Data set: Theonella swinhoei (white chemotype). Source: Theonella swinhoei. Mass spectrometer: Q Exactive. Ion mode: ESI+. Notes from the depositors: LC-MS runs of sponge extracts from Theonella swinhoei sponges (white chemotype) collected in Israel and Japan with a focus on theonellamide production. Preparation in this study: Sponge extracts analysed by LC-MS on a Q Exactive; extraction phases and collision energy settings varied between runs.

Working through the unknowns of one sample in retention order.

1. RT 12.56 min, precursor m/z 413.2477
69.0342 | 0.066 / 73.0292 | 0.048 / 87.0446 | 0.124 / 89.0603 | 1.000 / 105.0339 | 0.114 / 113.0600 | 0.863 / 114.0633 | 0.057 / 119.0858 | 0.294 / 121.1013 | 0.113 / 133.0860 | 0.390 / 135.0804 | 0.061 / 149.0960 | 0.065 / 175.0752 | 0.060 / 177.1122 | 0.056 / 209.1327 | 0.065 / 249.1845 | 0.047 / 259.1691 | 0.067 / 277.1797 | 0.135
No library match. No confident formula. Small ions: 121.1013 C9H13+, 119.0858 C9H11+, 113.0600 C6H9O2+, 89.0603 C4H9O2+, 87.0446 C4H7O2+, 69.0342 C4H5O+.

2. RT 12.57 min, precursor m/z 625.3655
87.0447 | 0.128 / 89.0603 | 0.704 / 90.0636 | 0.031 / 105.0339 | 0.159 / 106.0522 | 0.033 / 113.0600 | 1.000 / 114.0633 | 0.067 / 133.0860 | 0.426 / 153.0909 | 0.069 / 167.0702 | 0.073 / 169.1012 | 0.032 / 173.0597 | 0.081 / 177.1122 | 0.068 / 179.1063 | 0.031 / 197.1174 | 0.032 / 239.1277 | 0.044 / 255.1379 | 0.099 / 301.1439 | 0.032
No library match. No confident formula. Small ions: 113.0600 C6H9O2+, 89.0603 C4H9O2+, 87.0447 C4H7O2+.

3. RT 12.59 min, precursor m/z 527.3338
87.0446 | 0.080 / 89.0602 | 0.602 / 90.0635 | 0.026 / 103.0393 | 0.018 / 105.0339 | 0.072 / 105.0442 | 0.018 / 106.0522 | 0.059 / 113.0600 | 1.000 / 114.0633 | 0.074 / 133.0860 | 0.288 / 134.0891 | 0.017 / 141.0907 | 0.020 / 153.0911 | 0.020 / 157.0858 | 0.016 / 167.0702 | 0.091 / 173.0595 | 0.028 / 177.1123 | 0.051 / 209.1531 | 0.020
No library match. No confident formula. Small ions: 113.0600 C6H9O2+, 89.0602 C4H9O2+, 87.0446 C4H7O2+.

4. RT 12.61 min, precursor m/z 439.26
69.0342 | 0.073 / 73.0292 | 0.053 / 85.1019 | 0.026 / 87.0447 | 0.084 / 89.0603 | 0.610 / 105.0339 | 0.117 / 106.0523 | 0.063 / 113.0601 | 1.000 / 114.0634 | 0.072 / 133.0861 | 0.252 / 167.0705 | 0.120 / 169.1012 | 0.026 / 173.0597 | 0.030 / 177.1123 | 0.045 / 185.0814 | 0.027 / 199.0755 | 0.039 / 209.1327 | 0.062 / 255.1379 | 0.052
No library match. No confident formula. Small ions: 113.0601 C6H9O2+, 89.0603 C4H9O2+, 87.0447 C4H7O2+, 73.0292 C3H5O2+, 69.0342 C4H5O+.

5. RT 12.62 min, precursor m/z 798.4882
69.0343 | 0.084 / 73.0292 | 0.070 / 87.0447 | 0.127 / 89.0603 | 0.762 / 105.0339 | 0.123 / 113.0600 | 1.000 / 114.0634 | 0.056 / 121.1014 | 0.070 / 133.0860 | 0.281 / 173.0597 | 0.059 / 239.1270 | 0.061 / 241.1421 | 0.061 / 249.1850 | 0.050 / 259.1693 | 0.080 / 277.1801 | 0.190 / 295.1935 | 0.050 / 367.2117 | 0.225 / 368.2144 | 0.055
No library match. No confident formula. Small ions: 121.1014 C9H13+, 113.0600 C6H9O2+, 89.0603 C4H9O2+, 87.0447 C4H7O2+, 73.0292 C3H5O2+, 69.0343 C4H5O+.

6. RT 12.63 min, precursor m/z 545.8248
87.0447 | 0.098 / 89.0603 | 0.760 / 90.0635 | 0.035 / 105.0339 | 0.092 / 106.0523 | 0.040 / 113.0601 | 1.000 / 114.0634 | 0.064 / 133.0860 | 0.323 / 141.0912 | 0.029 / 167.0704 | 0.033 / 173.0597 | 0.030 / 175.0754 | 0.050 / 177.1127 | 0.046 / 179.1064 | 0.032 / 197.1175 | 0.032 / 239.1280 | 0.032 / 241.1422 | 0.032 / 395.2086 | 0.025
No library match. No confident formula. Small ions: 113.0601 C6H9O2+, 89.0603 C4H9O2+, 87.0447 C4H7O2+.

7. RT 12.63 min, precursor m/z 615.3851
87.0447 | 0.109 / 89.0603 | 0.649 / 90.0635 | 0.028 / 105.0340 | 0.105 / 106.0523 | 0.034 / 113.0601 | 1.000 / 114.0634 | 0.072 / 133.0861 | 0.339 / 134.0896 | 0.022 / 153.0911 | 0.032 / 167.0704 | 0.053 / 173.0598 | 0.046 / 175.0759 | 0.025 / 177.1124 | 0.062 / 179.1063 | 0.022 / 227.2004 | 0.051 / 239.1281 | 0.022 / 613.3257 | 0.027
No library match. No confident formula. Small ions: 113.0601 C6H9O2+, 89.0603 C4H9O2+, 87.0447 C4H7O2+.

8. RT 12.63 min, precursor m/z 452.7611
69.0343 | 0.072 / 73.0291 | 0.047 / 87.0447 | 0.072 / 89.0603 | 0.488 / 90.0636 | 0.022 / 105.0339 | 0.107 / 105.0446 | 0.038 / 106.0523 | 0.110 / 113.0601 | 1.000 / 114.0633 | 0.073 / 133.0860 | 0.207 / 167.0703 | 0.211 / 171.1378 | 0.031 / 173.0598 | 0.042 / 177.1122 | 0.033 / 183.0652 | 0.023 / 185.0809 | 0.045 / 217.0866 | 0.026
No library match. No confident formula. Small ions: 113.0601 C6H9O2+, 89.0603 C4H9O2+, 87.0447 C4H7O2+, 69.0343 C4H5O+.

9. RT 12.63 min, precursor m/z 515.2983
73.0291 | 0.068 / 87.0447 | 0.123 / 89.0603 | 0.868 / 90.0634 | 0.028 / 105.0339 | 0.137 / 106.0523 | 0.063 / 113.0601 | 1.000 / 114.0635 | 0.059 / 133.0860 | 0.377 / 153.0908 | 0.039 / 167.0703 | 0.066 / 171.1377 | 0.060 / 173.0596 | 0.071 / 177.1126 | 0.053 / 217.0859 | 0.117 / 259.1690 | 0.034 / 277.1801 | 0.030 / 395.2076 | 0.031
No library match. No confident formula. Small ions: 113.0601 C6H9O2+, 89.0603 C4H9O2+, 87.0447 C4H7O2+, 73.0291 C3H5O2+.

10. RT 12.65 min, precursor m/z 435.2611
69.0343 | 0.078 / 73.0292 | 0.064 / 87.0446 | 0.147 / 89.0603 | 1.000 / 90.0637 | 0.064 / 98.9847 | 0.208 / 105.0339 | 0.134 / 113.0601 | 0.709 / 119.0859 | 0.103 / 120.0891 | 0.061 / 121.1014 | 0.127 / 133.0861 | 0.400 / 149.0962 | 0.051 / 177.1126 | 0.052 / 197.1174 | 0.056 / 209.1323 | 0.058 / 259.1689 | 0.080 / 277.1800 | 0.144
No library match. No confident formula. Small ions: 121.1014 C9H13+, 119.0859 C9H11+, 113.0601 C6H9O2+, 89.0603 C4H9O2+, 87.0446 C4H7O2+, 73.0292 C3H5O2+, 69.0343 C4H5O+.

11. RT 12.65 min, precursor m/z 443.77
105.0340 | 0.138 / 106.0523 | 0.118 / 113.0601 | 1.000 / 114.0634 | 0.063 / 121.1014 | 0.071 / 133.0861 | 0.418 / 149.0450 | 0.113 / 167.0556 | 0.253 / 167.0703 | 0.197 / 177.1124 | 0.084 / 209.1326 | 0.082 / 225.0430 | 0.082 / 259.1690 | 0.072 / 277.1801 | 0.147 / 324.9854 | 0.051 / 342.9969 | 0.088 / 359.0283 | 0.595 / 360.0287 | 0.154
Likely siloxane background ion.

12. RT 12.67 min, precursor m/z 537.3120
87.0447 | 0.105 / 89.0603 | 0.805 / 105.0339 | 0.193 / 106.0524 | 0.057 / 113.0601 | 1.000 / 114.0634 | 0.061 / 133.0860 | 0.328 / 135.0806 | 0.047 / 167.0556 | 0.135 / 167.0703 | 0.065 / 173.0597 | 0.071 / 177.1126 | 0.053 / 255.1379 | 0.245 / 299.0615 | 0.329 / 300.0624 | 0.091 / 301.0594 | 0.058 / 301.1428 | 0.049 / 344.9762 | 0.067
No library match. No confident formula. Small ions: 113.0601 C6H9O2+, 89.0603 C4H9O2+, 87.0447 C4H7O2+.

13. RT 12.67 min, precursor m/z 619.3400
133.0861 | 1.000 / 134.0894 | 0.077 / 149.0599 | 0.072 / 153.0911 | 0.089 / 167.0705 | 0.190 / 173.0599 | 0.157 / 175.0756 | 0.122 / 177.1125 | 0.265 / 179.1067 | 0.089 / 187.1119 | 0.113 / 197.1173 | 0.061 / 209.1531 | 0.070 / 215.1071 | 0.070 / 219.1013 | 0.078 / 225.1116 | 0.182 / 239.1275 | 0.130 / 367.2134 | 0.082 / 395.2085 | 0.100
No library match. No confident formula.

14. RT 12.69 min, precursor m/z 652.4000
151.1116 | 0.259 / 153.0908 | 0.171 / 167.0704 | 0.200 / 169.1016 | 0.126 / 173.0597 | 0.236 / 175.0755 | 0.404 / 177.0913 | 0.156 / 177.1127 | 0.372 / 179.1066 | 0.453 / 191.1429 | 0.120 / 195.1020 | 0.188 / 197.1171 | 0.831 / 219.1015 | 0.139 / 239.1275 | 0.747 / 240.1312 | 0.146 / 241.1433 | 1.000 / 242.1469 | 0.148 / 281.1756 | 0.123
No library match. No confident formula. Small ions: 169.1016 C13H13+.

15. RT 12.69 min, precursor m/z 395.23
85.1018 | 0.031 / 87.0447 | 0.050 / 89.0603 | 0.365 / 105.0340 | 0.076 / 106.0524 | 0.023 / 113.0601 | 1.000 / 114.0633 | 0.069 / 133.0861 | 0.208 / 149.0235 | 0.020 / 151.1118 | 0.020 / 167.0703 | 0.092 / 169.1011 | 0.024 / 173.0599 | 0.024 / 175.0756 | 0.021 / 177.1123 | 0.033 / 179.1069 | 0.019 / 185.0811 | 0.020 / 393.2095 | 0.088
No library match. No confident formula. Small ions: 113.0601 C6H9O2+, 89.0603 C4H9O2+, 87.0447 C4H7O2+.

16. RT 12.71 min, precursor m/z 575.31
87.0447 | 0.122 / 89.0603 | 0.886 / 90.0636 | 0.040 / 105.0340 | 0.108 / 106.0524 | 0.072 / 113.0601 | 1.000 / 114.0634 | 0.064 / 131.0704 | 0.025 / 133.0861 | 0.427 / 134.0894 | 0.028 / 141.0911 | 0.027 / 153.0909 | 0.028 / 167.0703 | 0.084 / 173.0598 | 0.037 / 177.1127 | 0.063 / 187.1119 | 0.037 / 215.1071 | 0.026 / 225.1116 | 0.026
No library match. No confident formula. Small ions: 113.0601 C6H9O2+, 89.0603 C4H9O2+, 87.0447 C4H7O2+.

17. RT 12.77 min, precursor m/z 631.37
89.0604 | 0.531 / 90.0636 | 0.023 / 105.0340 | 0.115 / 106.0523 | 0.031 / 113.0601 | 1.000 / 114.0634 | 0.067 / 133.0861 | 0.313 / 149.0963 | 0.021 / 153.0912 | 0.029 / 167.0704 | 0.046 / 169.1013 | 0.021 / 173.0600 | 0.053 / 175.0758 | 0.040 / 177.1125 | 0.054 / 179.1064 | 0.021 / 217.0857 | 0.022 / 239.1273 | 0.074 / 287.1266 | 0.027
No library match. No confident formula. Small ions: 113.0601 C6H9O2+, 89.0604 C4H9O2+.

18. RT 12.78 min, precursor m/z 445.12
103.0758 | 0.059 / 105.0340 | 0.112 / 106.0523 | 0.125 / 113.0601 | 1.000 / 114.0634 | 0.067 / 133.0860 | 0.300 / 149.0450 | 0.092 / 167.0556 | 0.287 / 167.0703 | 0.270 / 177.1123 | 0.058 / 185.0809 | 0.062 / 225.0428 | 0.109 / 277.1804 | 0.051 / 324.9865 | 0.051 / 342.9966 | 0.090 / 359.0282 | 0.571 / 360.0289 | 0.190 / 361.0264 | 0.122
Likely siloxane background ion.

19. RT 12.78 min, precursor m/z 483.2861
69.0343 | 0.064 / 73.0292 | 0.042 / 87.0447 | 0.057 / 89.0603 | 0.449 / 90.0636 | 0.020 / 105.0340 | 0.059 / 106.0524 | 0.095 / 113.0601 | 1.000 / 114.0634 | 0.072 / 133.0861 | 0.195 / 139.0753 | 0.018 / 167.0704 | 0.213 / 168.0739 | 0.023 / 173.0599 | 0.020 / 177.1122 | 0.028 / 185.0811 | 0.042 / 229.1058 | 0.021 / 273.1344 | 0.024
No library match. No confident formula. Small ions: 113.0601 C6H9O2+, 89.0603 C4H9O2+, 87.0447 C4H7O2+, 69.0343 C4H5O+.

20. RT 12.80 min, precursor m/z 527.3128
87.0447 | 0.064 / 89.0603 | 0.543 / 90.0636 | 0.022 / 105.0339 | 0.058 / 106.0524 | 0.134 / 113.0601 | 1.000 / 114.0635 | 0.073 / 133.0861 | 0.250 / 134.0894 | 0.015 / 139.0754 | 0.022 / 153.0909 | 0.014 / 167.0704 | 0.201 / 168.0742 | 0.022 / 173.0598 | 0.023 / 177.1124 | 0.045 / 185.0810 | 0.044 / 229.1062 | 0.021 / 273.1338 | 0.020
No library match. No confident formula. Small ions: 113.0601 C6H9O2+, 89.0603 C4H9O2+, 87.0447 C4H7O2+.

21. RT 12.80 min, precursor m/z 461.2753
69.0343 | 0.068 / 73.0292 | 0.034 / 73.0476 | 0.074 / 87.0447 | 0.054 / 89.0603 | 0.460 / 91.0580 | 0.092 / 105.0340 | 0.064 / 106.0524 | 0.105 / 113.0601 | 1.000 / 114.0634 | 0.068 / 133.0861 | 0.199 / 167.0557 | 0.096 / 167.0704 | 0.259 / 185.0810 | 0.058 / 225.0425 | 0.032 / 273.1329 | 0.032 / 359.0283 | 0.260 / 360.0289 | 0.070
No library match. No confident formula. Small ions: 113.0601 C6H9O2+, 89.0603 C4H9O2+, 87.0447 C4H7O2+, 69.0343 C4H5O+.

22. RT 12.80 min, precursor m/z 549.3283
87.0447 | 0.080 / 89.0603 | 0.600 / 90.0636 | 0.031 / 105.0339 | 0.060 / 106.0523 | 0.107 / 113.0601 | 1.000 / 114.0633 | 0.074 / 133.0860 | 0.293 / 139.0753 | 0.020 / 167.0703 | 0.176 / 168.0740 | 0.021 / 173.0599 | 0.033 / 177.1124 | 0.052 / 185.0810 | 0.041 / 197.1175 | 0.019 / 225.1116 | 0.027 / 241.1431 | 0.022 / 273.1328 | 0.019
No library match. No confident formula. Small ions: 113.0601 C6H9O2+, 89.0603 C4H9O2+, 87.0447 C4H7O2+.

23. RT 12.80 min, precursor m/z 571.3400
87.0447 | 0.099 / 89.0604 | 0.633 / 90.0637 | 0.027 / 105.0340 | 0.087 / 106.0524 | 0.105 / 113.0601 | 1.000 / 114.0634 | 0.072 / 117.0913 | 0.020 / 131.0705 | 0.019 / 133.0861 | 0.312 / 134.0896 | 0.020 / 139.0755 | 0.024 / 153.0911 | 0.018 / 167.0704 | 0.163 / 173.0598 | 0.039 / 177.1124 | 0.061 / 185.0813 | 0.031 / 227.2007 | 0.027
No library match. No confident formula. Small ions: 113.0601 C6H9O2+, 89.0604 C4H9O2+, 87.0447 C4H7O2+.

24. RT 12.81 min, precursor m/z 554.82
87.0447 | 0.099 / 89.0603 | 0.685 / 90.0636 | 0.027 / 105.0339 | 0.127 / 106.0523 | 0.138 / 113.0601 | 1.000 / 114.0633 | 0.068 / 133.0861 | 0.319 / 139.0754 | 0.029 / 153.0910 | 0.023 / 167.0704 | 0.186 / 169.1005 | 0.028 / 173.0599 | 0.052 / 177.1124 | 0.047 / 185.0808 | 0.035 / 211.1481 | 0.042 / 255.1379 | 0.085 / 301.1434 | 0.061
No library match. No confident formula. Small ions: 113.0601 C6H9O2+, 89.0603 C4H9O2+, 87.0447 C4H7O2+.

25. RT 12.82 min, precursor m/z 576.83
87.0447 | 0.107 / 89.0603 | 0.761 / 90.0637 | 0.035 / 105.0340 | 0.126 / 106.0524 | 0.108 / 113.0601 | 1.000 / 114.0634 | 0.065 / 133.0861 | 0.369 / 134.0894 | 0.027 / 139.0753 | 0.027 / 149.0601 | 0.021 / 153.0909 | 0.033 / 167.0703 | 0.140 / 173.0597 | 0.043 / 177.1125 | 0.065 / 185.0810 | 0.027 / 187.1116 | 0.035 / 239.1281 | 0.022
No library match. No confident formula. Small ions: 113.0601 C6H9O2+, 89.0603 C4H9O2+, 87.0447 C4H7O2+.
